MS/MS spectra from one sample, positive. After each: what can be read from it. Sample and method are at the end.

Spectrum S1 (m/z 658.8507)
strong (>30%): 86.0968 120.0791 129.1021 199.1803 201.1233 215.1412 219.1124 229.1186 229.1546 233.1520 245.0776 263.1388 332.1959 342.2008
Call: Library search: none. No formula scored well. Small ions: 129.1021 C6H13N2O+, 86.0968 C5H12N+. Elutes at 269 s.

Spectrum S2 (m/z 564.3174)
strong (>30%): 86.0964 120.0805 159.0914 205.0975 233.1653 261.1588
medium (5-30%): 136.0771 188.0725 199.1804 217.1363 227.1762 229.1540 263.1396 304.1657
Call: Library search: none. No formula scored well. Small ions: 159.0914 C10H11N2+, 120.0805 C8H10N+, 86.0964 C5H12N+. Elutes at 270 s.

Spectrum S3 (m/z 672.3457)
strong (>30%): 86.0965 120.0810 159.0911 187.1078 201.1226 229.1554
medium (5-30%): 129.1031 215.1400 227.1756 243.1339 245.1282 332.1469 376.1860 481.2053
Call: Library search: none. No formula scored well. Small ions: 159.0911 C10H11N2+, 120.0810 C8H10N+, 86.0965 C5H12N+. Elutes at 270 s.

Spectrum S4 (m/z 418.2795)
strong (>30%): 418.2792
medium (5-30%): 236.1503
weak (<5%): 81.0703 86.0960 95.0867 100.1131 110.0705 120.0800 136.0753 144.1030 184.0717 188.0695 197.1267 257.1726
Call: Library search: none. No formula scored well. Small ions: 86.0960 C5H12N+, 81.0703 C6H9+. Elutes at 271 s.

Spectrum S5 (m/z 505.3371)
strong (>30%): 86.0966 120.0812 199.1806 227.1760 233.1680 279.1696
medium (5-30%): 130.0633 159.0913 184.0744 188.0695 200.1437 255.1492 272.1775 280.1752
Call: Ion C27H45N4O5+, likely [M+H]+ of C27H44N4O5; structure open. A better scan would help confirm this. Estimated probability 0.91. Elutes at 271 s.
Assigned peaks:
86.0966 C5H12N+
120.0812 C8H10N+
159.0913 C10H11N2+
184.0744 C10H8N4+•
188.0695 C9H8N4O+•
199.1806 C11H23N2O+
200.1437 C14H18N+
227.1760 C12H23N2O2+
255.1492 C16H19N2O+
272.1775 C18H24O2+•
279.1696 C15H23N2O3+

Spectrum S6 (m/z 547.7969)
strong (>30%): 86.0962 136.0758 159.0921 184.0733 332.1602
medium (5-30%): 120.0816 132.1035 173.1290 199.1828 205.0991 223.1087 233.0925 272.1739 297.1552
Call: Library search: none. No formula scored well. Small ions: 173.1290 C8H17N2O2+, 159.0921 C10H11N2+, 136.0758 C8H10NO+, 86.0962 C5H12N+. Elutes at 272 s.

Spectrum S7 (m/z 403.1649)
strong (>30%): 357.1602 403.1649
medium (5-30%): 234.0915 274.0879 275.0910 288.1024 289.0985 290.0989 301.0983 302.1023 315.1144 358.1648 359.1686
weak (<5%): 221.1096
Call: Ion formula probably C24H23N2O4+. Estimated probability 0.66. Elutes at 291 s.
Assigned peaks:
234.0915 C16H12NO+
288.1024 C19H14NO2+
289.0985 C18H13N2O2+
301.0983 C19H13N2O2+
315.1144 C20H15N2O2+ loss of C4H8O2
357.1602 C23H21N2O2+ loss of CH2O2
403.1649 C24H23N2O4+ precursor

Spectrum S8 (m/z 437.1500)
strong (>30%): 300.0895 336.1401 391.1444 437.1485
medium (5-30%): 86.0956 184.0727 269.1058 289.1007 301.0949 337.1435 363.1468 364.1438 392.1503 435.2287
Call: Ion C27H21N2O4+, likely [M+H]+ of C27H20N2O4; structure open. Estimated probability 0.82. Elutes at 291 s.
Assigned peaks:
184.0727 C9H12O4+•
289.1007 C23H13+
300.0895 C19H12N2O2+•
391.1444 C26H19N2O2+ loss of CH2O2
437.1485 C27H21N2O4+ precursor

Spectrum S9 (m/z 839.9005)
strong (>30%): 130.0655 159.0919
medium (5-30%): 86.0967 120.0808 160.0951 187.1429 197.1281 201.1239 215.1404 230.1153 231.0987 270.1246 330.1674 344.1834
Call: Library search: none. No formula scored well. Small ions: 159.0919 C10H11N2+, 130.0655 C9H8N+, 120.0808 C8H10N+, 86.0967 C5H12N+. Elutes at 300 s.

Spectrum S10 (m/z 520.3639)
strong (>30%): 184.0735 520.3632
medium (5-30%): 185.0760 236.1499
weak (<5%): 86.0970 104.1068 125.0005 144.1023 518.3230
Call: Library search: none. No formula scored well. Small ions: 144.1023 C7H14NO2+, 104.1068 C5H14NO+. Elutes at 358 s.

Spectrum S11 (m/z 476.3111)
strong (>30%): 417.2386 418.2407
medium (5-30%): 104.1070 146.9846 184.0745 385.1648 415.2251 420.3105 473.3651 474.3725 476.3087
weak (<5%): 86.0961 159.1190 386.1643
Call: Likely the lipid LPC O-14:0 (C22H48NO6P, [M+Na]+). A better scan would help confirm this. Estimated probability 0.72. Elutes at 363 s.
Assigned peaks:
86.0961 C5H12N+
104.1070 C5H14NO+
146.9846 C4H4O4P+
417.2386 C19H39NaO6P+ loss of C3H9N
476.3087 C22H48NNaO6P+ precursor

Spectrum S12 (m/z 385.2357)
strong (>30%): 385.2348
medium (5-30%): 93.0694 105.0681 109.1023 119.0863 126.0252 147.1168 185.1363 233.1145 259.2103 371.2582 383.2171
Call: Ion formula probably C22H34NaO4+. Elutes at 389 s.

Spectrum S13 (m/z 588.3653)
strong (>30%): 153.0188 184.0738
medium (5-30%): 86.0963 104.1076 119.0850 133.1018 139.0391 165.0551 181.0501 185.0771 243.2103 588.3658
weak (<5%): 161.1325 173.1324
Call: Ion C30H55NO8P+, likely [M+H]+ of C30H54NO8P; structure open. Estimated probability 0.76. Elutes at 405 s.
Assigned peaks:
86.0963 C5H12N+
104.1076 C5H14NO+
119.0850 C9H11+
133.1018 C10H13+
139.0391 C7H7O3+
153.0188 C7H5O4+
161.1325 C12H17+
165.0551 C9H9O3+
173.1324 C13H17+
181.0501 C9H9O4+
184.0738 C5H15NO4P+
243.2103 C18H27+
588.3658 C30H55NO8P+ precursor

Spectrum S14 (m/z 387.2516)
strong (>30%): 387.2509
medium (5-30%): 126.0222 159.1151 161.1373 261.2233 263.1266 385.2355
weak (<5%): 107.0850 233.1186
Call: Ion formula probably C22H36NaO4+. Elutes at 409 s.

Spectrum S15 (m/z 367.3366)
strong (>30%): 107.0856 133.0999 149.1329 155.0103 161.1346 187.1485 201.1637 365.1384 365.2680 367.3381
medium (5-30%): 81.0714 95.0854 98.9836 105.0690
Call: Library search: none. No formula scored well. Small ions: 149.1329 C11H17+, 107.0856 C8H11+, 95.0854 C7H11+. Elutes at 415 s.

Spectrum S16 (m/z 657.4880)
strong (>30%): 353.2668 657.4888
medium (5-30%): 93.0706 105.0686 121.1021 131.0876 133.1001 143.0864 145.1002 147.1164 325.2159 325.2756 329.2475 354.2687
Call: Ion formula probably C44H65O4+. Another ion of the same compound would help confirm this. Elutes at 476 s.

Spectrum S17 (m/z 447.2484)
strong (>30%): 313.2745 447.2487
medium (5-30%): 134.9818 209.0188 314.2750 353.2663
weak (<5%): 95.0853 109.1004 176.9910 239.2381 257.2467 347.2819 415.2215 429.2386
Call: Tentatively CCCCCCCCCCCCCCCC(=O)OCC(O)COP(=O)(O)OC or a related isomer (C20H41O7P, [M+Na]+). Estimated probability 0.59. Elutes at 489 s.
Assigned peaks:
95.0853 C7H11+
134.9818 CH5NaO4P+
209.0188 C4H11NaO6P+
239.2381 C16H31O+
257.2467 C16H33O2+
313.2745 C19H37O3+
353.2663 C19H38NaO4+ loss of CH3O3P
415.2215 C19H37NaO6P+ loss of CH4O
429.2386 C20H39NaO6P+ loss of H2O
447.2487 C20H41NaO7P+ precursor
Ranked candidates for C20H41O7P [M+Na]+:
CCCCCCCCCCCCCCCC(=O)OCC(O)COP(=O)(O)OC: 0.59
CCCCCCCCCCCCCCCC(=O)OC(CO)COP(=O)(O)OC (in silico): 0.04
none of these: 0.37

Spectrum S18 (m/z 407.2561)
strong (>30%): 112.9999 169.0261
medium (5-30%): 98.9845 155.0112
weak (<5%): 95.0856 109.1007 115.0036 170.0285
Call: Ion C20H40O6P+, likely [M+H]+ of C20H39O6P; structure open. Estimated probability 0.79. Elutes at 490 s.
Assigned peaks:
98.9845 H4O4P+
112.9999 CH6O4P+
155.0112 C3H8O5P+
169.0261 C4H10O5P+
Ranked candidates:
CCCCCCCCCCCCCCCC(=O)OCC1COP(=O)(OC)O1 as [M+H]+ (in silico): 0.16
CCCCCCCCCCCCCCCC(=O)OCC(O)COP(=O)(O)OC as [M+H-H2O]+: 0.09
none of these: 0.75

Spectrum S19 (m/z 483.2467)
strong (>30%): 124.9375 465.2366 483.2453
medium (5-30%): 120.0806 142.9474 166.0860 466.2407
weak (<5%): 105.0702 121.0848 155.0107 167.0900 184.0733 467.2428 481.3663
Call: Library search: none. No formula scored well. Mass differences fit H2O to 465.2366. Small ions: 120.0806 C8H10N+. Elutes at 507 s.

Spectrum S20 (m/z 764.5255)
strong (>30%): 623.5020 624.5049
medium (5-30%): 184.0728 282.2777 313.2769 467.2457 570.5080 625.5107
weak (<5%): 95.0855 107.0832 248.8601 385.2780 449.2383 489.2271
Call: Ion formula C43H75NO8P+; adduct and structure open. Elutes at 524 s.

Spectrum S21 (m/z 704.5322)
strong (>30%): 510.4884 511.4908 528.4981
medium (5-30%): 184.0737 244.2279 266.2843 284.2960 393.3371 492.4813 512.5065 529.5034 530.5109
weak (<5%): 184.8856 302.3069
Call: [M+H]+ of C38H73NO10; probably Alpha-Galactouronosylceramide II, CCCCCCCCCCCCCCCC(O)C(COC1OC(C(=O)O)C(O)C(O)C1O)NC(=O)C(O)CCCCCCCCCCCC or a near isomer. Class: Sphingolipids. Estimated probability 0.74. Elutes at 541 s.
Assigned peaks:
184.0737 C9H12O4+•
244.2279 C14H30NO2+
266.2843 C18H36N+
284.2960 C18H38NO+
393.3371 C25H45O3+
510.4884 C32H64NO3+
528.4981 C32H66NO4+
Ranked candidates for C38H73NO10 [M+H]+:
Alpha-Galactouronosylceramide II, CCCCCCCCCCCCCCCC(O)C(COC1OC(C(=O)O)C(O)C(O)C1O)NC(=O)C(O)CCCCCCCCCCCC: 0.74
none of these: 0.26

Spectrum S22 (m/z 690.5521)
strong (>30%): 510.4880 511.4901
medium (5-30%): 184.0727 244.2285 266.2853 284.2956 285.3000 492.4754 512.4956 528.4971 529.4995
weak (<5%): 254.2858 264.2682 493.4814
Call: A weak lead: HexCer 32:0;O3, C38H75NO9, [M+H]+. Estimated probability 0.61. Elutes at 559 s.
Assigned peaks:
184.0727 C9H12O4+•
264.2682 C18H34N+
266.2853 C18H36N+
284.2956 C18H38NO+
510.4880 C32H64NO3+
528.4971 C32H66NO4+

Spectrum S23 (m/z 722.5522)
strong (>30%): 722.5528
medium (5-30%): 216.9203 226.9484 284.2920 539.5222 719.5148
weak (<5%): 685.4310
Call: Ion formula C40H77NNaO8+; adduct and structure open. Another ion of the same compound would help confirm this. Elutes at 598 s.

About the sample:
Organism: Kyphosus
Mass spectrometer: maXis
Material: gut digesta
Extract: 50% MeOH/H2O
Gut section: midgut 3
Method: polar C18, ESI positive, DDA, maXis HD
Data set: Fishgut Samples from Kona June 2019
Keywords: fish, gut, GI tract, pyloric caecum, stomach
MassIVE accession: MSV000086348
